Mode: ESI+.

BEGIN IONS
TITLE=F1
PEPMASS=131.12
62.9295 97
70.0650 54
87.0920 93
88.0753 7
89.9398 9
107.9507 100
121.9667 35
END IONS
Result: Small ions: 87.0920 C4H11N2+. It comes off at 22.9 min.

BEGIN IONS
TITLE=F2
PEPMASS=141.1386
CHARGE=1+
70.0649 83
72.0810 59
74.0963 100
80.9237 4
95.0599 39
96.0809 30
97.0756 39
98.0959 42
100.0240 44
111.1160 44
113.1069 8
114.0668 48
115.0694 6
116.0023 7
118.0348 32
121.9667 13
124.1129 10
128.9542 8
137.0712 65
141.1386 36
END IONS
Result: Small ions: 113.1069 C6H13N2+, 98.0959 C6H12N+, 97.0756 C5H9N2+, 96.0809 C6H10N+, 74.0963 C4H12N+, 72.0810 C4H10N+, 70.0649 C4H8N+. It comes off at 22.8 min.

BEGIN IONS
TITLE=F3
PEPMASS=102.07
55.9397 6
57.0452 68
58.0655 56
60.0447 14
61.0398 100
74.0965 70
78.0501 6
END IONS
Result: No confident match or formula. It comes off at 22.7 min.

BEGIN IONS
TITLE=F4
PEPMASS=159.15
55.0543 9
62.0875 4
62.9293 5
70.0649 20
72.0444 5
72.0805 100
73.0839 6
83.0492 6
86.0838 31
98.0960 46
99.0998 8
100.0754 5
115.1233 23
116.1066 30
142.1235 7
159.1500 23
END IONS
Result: Small ions: 116.1066 C6H14NO+, 115.1233 C6H15N2+, 100.0754 C5H10NO+, 98.0960 C6H12N+, 72.0805 C4H10N+, 72.0444 C3H6NO+, 70.0649 C4H8N+, 55.0543 C4H7+. It comes off at 23.3 min.

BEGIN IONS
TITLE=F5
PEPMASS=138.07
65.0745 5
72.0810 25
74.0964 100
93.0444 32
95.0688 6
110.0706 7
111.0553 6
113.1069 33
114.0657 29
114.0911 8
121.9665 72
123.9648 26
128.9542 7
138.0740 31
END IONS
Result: Small ions: 74.0964 C4H12N+, 72.0810 C4H10N+. It comes off at 23.9 min.

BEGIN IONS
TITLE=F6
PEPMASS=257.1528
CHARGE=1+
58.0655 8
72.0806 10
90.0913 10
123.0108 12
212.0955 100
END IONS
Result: Small ions: 90.0913 C4H12NO+, 72.0806 C4H10N+, 58.0655 C3H8N+. It comes off at 23.7 min.

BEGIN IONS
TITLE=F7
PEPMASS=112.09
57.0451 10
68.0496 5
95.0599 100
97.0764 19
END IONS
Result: Not annotated. It comes off at 22.7 min.

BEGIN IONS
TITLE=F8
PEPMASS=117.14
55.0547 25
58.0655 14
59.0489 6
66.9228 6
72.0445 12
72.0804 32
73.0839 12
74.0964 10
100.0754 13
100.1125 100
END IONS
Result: Small ions: 100.1125 C6H14N+, 74.0964 C4H12N+, 72.0804 C4H10N+, 58.0655 C3H8N+. It comes off at 23.1 min.

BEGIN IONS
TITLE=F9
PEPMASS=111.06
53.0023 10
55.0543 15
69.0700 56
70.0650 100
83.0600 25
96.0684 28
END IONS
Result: No confident match or formula. It comes off at 23.0 min.

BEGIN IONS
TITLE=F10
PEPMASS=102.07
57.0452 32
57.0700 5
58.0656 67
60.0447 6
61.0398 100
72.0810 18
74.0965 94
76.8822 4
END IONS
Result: Not annotated. It comes off at 23.8 min.

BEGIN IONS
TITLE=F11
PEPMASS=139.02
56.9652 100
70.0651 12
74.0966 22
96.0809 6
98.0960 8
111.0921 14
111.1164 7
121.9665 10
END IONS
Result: No annotation. It comes off at 23.1 min.

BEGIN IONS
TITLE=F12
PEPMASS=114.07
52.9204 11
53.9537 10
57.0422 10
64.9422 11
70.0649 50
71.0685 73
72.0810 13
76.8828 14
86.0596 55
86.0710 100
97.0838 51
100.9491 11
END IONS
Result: No annotation. It comes off at 23.1 min.

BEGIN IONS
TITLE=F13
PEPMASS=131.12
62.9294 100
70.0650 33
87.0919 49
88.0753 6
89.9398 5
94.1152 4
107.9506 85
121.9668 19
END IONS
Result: Small ions: 87.0919 C4H11N2+. It comes off at 23.8 min.

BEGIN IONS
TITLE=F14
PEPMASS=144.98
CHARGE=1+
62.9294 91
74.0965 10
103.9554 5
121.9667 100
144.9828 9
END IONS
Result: Reads as inorganic or metal-containing ion. (p = 0.80). It comes off at 23.3 min.

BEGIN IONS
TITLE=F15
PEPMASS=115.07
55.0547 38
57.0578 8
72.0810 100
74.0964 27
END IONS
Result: Unknown. It comes off at 24.0 min.

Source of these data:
Organism or sample type: Homo sapiens
MS platform: Q Exactive
This injection: clinical group: resistant hypertension patients; material: urine; smoking: ExSmoker; extract: chloroform/methanol/water (1:3:1); method: pHILIC, Q Exactive, positive mode MS/MS
Data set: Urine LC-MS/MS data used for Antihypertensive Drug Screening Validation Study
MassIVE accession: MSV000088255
